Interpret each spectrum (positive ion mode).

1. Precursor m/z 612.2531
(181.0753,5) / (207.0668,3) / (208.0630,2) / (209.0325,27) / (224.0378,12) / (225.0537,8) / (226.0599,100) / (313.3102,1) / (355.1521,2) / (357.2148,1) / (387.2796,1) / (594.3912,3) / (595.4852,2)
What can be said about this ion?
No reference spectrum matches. Ranked ion formulas (unconfirmed): C27H44NNaO11P+, score 0.10. Eluted at 6.2 min.

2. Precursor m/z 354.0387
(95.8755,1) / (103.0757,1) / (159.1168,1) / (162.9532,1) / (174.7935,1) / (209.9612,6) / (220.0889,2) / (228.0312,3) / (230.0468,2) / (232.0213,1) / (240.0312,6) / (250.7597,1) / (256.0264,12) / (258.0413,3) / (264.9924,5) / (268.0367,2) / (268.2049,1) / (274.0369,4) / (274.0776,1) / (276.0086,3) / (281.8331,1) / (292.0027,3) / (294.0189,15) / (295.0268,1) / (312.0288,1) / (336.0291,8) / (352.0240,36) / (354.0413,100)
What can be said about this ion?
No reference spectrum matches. Ranked ion formulas (unconfirmed): C12H17ClNO7S+, score 0.12; C15H14Cl2N3O3+, score 0.10. Losses from the precursor: H2O to 336.0291, C2H4O2 to 294.0189. Eluted at 6.5 min.

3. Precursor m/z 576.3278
(184.0550,13) / (239.1899,2) / (245.2862,3) / (247.1092,2) / (255.3098,2) / (258.0184,1) / (307.7135,1) / (313.3669,1) / (321.3283,3) / (335.2636,4) / (350.4141,2) / (369.0515,2) / (387.2375,2) / (418.1195,3) / (422.3332,7) / (435.3178,3) / (436.2812,100) <C21H43NO6P+> / (437.3148,3) / (452.2905,1) / (461.4018,2) / (467.3825,1) / (513.3133,1) / (516.7778,1) / (518.0287,2) / (519.3579,1) / (522.4573,2) / (526.7811,5) / (527.8134,2) / (531.8824,4) / (533.0413,9) / (540.4549,12) / (544.1884,6) / (546.4946,5) / (551.4719,2) / (558.5061,73) / (559.5145,5)
Best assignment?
Likely formula C28H50NO9P ([M+H]+, ion C28H51NO9P+). Class: Glycerophospholipids. This scan alone may not settle the call. Estimated probability 0.91. Eluted at 7.5 min.

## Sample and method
Source: Papio anubis
Instrument: LTQ Orbitrap Velos (Thermo Scientific)
Study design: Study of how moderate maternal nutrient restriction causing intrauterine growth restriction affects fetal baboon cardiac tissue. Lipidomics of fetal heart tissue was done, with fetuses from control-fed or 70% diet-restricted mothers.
Material: fetal cardiac tissue
Dataset: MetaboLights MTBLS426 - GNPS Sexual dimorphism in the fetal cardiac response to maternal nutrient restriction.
Tags: Papio anubis
Accession: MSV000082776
